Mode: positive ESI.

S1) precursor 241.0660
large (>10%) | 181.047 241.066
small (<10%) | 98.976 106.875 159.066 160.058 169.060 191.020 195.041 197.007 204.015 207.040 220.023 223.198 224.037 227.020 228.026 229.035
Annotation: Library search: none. No formula scored well. Retention time: 2.5 min.

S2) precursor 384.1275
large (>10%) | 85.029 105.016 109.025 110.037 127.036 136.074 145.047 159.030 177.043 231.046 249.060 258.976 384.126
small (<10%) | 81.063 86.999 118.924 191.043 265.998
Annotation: The ion is C17H22NO9+. A better scan would help confirm this. Retention time: 2.6 min.
Fragment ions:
- 85.029 = C4H5O2+
- 105.016 = C3H5O4+
- 136.074 = C8H10NO+
- 249.060 = C9H13O8+
- 384.126 = C17H22NO9+ precursor

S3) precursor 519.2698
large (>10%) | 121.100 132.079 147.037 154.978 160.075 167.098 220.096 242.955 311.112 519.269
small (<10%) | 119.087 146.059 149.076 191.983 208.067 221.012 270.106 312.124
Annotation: Likely formula C27H38N2O8 ([M+H]+, ion C27H39N2O8+). A better scan would help confirm this. Retention time: 2.6 min.
Fragment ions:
- 121.100 = C9H13+
- 132.079 = C9H10N+
- 146.059 = C9H8NO+
- 160.075 = C10H10NO+
- 220.096 = C12H14NO3+
- 311.112 = C15H19O7+
- 312.124 = C18H18NO4+
- 519.269 = C27H39N2O8+ precursor

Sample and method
Sample origin: Citrus sinensis
MS platform: maXis 4G
Sample metadata: extract: ethanol (100%); material: leaf
Project: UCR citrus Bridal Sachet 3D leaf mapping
